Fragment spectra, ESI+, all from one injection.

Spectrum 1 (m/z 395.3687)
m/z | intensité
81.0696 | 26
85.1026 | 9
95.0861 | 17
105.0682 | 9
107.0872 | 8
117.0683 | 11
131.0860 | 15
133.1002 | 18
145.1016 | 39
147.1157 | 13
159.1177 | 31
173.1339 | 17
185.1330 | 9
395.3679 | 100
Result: Tentative composition C29H47+. Likely class: Steroids and steroid derivatives. Retention time: 484 s.
Assigned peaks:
81.0696: C6H9+
95.0861: C7H11+
131.0860: C10H11+
133.1002: C10H13+
145.1016: C11H13+
159.1177: C12H15+
173.1339: C13H17+
185.1330: C14H17+
395.3679: precursor
Chance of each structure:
Ikshusterol, CCC(CCC(C)C1CCC2C3C(O)C=C4CC(O)CCC4(C)C3CCC12C)C(C)C as [M+H-2H2O]+: 0.19
Stigmast-4-ene-3,6-diol, CCC(CCC(C)C1CCC2C3CC(O)C4=CC(O)CCC4(C)C3CCC12C)C(C)C as [M+H-2H2O]+: 0.04
CCC(CCC(C)C1CCC2C3C=CC4=CC=CCC4(C)C3CCC12C)C(C)C as [M+H]+: 0.04
none of these: 0.73

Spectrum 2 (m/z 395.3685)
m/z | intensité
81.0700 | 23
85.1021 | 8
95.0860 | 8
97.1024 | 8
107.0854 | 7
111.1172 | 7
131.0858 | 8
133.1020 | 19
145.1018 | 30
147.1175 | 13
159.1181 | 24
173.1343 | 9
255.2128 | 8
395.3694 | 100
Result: Tentative composition C29H47+. Likely class: Steroids and steroid derivatives. Retention time: 487 s.
Assigned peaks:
81.0700: C6H9+
85.1021: C6H13+
95.0860: C7H11+
97.1024: C7H13+
107.0854: C8H11+
111.1172: C8H15+
131.0858: C10H11+
133.1020: C10H13+
145.1018: C11H13+
147.1175: C11H15+
159.1181: C12H15+
255.2128: C19H27+
395.3694: precursor
Chance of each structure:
Ikshusterol, CCC(CCC(C)C1CCC2C3C(O)C=C4CC(O)CCC4(C)C3CCC12C)C(C)C as [M+H-2H2O]+: 0.19
Stigmast-4-ene-3,6-diol, CCC(CCC(C)C1CCC2C3CC(O)C4=CC(O)CCC4(C)C3CCC12C)C(C)C as [M+H-2H2O]+: 0.04
CCC(CCC(C)C1CCC2C3C=CC4=CC=CCC4(C)C3CCC12C)C(C)C as [M+H]+: 0.04
none of these: 0.73

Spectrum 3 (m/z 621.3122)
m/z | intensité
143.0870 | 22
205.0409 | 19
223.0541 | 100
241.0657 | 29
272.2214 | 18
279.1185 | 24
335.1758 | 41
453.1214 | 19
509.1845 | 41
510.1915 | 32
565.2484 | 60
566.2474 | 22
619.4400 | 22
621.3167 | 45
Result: C33H51O7P2+; most likely C33H50O7P2 as [M+H]+. No structure assigned. This scan alone may not settle the call. Retention time: 490 s.
Assigned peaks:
143.0870: C11H11+
279.1185: C22H15+
453.1214: C21H27O7P2+
509.1845: C25H35O7P2+
510.1915: C25H36O7P2+•
565.2484: C29H43O7P2+
621.3167: precursor

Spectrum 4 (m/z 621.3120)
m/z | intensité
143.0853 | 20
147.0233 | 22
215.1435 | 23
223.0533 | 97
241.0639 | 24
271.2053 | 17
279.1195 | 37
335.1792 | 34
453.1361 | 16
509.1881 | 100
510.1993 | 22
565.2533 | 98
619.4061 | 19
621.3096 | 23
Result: C33H51O7P2+; most likely C33H50O7P2 as [M+H]+. No structure assigned. This scan alone may not settle the call. Retention time: 491 s.
Assigned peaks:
143.0853: C11H11+
215.1435: C15H19O+
271.2053: C19H27O+
509.1881: C25H35O7P2+
621.3096: precursor

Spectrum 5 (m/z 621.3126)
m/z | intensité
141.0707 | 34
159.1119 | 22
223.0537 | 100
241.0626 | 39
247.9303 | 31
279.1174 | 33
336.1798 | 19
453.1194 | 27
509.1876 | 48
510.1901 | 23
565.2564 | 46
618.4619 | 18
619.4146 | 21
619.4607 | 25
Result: C33H51O7P2+; most likely C33H50O7P2 as [M+H]+. No structure assigned. This scan alone may not settle the call. Retention time: 492 s.
Assigned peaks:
141.0707: C11H9+
241.0626: C11H14O4P+
279.1174: C22H15+
509.1876: C25H35O7P2+

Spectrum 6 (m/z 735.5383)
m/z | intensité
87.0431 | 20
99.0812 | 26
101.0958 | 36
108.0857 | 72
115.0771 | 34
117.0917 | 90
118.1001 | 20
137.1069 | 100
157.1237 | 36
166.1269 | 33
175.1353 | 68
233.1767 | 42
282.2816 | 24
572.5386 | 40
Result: Low-mass fragments fit 157.1237 C9H17O2+, 99.0812 C6H11O+, 87.0431 C4H7O2+. No confident formula. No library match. Retention time: 493 s.

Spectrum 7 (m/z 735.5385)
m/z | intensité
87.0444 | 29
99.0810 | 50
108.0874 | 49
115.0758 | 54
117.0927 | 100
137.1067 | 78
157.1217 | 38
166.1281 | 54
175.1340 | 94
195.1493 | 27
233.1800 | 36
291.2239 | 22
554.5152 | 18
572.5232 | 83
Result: Low-mass fragments fit 87.0444 C4H7O2+. No confident formula. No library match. Retention time: 494 s.

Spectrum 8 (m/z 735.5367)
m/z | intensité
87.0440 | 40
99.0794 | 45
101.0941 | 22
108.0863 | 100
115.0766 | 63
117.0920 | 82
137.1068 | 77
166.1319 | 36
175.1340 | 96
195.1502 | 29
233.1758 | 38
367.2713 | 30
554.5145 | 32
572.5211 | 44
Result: Low-mass fragments fit 117.0920 C6H13O2+, 115.0766 C6H11O2+, 87.0440 C4H7O2+. No confident formula. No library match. Retention time: 495 s.

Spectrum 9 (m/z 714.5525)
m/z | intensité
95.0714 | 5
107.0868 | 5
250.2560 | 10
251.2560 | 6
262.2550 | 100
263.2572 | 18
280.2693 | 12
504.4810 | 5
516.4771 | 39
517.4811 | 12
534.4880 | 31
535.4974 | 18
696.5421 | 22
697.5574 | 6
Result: A weak lead: HexCer 34:2;O3, C40H75NO9, [M+H]+. Retention time: 495 s.
Assigned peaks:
107.0868: C8H11+
262.2550: C18H32N+
504.4810: C33H62NO2+
516.4771: C34H62NO2+
534.4880: C34H64NO3+
696.5421: C40H74NO8+

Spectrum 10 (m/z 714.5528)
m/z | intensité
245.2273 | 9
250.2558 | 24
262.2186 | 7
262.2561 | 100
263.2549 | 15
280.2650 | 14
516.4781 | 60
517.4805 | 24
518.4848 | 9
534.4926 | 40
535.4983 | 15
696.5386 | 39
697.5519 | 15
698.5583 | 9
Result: Ion formula C40H76NO9+; adduct and structure open. Likely class: Sphingolipids. Retention time: 496 s.
Assigned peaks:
245.2273: C18H29+
262.2186: C17H28NO+
280.2650: C18H34NO+
516.4781: C34H62NO2+
534.4926: C34H64NO3+
696.5386: C40H74NO8+
697.5519: C40H75NO8+•

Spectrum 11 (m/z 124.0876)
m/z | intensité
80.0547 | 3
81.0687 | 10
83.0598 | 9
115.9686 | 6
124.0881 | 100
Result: Tentative composition C6H10N3+. This scan alone may not settle the call. Retention time: 497 s.

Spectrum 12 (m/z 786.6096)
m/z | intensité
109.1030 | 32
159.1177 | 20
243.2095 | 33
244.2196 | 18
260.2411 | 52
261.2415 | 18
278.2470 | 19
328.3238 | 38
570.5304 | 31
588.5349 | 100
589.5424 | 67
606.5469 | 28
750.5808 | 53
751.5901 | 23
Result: A weak lead: HexCer 38:2;O4, C44H83NO10, [M+H]+. Retention time: 498 s.
Assigned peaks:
159.1177: C12H15+
243.2095: C18H27+
244.2196: C18H28+•
278.2470: C18H32NO+
328.3238: C20H42NO2+
588.5349: C38H70NO3+
589.5424: C35H73O6+
606.5469: C38H72NO4+

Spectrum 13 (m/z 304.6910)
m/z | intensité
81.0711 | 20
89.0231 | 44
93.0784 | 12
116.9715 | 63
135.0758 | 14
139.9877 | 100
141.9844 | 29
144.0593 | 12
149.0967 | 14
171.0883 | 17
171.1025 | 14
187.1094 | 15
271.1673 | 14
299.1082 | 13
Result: Low-mass fragments fit 89.0231 C3H5O3+, 81.0711 C6H9+. No confident formula. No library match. Retention time: 498 s.

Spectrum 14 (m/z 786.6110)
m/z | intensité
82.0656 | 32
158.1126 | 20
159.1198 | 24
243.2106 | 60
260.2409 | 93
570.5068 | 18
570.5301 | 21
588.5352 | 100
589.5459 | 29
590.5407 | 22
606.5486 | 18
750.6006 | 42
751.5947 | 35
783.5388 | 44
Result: Precursor loses C6H12O6 to 606.5486. Low-mass fragments fit 82.0656 C5H8N+. No confident formula. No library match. Retention time: 499 s.

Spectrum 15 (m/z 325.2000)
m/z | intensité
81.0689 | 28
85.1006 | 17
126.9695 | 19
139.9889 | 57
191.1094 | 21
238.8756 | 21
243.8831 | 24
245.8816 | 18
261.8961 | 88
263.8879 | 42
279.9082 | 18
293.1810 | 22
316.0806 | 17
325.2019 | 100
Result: Low-mass fragments fit 85.1006 C6H13+. No confident formula. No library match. Retention time: 500 s.

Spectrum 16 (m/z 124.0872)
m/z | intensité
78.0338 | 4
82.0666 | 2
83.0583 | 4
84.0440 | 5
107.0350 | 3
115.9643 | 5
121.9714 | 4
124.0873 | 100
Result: Tentative composition C6H10N3+. Retention time: 500 s.

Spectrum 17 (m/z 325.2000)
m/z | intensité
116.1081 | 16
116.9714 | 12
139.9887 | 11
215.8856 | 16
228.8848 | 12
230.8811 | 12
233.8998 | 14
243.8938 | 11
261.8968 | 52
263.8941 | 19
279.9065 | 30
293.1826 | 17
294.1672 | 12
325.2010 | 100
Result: Low-mass fragments fit 116.1081 C6H14NO+. No confident formula. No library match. Retention time: 500 s.

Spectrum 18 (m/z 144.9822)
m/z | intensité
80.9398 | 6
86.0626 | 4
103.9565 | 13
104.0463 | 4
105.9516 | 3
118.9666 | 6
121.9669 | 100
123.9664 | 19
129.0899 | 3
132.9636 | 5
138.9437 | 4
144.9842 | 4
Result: Likely inorganic or metal-containing ion. Retention time: 501 s.

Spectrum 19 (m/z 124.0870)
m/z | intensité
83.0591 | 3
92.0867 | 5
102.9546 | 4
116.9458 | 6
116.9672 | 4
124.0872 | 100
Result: Tentative composition C6H10N3+. This scan alone may not settle the call. Retention time: 502 s.

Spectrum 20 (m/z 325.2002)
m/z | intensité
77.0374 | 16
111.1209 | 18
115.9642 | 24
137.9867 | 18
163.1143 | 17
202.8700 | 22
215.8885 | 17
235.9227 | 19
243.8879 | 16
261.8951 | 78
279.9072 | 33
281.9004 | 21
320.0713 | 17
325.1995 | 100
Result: No confident formula. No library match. Retention time: 502 s.

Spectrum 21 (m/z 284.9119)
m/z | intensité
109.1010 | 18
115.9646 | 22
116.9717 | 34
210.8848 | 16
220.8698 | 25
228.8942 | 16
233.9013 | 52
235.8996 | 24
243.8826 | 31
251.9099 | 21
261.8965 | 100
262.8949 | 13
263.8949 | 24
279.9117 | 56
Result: Likely inorganic or metal-containing ion. This scan alone may not settle the call. Retention time: 503 s.

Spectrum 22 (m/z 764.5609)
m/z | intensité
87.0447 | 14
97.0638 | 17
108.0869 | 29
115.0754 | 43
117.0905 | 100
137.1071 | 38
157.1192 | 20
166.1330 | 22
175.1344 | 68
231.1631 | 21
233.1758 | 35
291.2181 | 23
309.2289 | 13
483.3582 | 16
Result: Tentative composition C44H79NO7P+. This scan alone may not settle the call. Retention time: 504 s.
Assigned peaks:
87.0447: C4H7O2+
97.0638: C6H9O+
115.0754: C6H11O2+
117.0905: C6H13O2+
175.1344: C9H19O3+
231.1631: C15H21NO+•
233.1758: C12H25O4+
483.3582: C28H52O4P+

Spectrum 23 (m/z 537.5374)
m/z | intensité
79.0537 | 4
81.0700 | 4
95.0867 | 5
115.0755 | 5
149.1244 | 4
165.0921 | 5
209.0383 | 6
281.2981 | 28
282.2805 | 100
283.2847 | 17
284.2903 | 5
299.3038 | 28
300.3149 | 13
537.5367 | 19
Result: [M+H]+ of C34H68N2O2; a weak lead is N-[2-(hexadecanoylamino)ethyl]hexadecanamide, CCCCCCCCCCCCCCCC(=O)NCCNC(=O)CCCCCCCCCCCCCCC or something close to it. Likely class: Fatty Acyls. Retention time: 506 s.
Assigned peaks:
95.0867: C7H11+
115.0755: C6H11O2+
165.0921: C10H13O2+
282.2805: C18H36NO+
537.5367: precursor
Chance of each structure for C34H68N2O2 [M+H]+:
N-[2-(hexadecanoylamino)ethyl]hexadecanamide, CCCCCCCCCCCCCCCC(=O)NCCNC(=O)CCCCCCCCCCCCCCC: 0.63
none of these: 0.37

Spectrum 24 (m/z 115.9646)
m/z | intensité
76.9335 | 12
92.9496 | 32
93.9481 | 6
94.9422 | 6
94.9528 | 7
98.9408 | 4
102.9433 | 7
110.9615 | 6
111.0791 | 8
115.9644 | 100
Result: Likely inorganic or metal-containing ion. This scan alone may not settle the call. Retention time: 506 s.

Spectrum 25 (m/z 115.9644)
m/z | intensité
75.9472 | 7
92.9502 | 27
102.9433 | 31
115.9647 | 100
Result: Likely inorganic or metal-containing ion. This scan alone may not settle the call. Retention time: 507 s.

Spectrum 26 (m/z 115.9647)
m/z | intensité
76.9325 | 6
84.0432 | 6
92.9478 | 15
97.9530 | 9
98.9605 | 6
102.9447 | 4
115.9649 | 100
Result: Likely inorganic or metal-containing ion. Retention time: 508 s.

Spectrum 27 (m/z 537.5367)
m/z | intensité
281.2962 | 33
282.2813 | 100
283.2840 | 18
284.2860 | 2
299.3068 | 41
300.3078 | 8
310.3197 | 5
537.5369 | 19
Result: [M+H]+ of C34H68N2O2; a weak lead is N-[2-(hexadecanoylamino)ethyl]hexadecanamide, CCCCCCCCCCCCCCCC(=O)NCCNC(=O)CCCCCCCCCCCCCCC or something close to it. Retention time: 508 s.
Assigned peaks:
281.2962: C18H37N2+
282.2813: C18H36NO+
299.3068: C18H39N2O+
537.5369: precursor
Chance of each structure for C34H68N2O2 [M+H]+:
N-[2-(hexadecanoylamino)ethyl]hexadecanamide, CCCCCCCCCCCCCCCC(=O)NCCNC(=O)CCCCCCCCCCCCCCC: 0.66
none of these: 0.34

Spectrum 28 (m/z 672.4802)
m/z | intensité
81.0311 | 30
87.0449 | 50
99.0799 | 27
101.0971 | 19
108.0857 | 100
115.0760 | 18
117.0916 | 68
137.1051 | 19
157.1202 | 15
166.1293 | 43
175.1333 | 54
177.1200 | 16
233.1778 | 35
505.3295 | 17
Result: Low-mass fragments fit 101.0971 C6H13O+, 87.0449 C4H7O2+. No confident formula. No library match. Retention time: 509 s.

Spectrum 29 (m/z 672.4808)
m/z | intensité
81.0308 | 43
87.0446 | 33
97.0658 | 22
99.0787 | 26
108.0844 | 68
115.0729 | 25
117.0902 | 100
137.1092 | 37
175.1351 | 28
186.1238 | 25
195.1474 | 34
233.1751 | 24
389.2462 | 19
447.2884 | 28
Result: Low-mass fragments fit 97.0658 C6H9O+, 87.0446 C4H7O2+. No confident formula. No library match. Retention time: 510 s.

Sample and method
Organism or sample type: Homo sapiens
MS platform: maXis
Sample: extract: ethanol extraction; material: stool; recent antibiotic use: <1 week
Study: CMI - UVA Fecal Metabolomics 10.11.2018
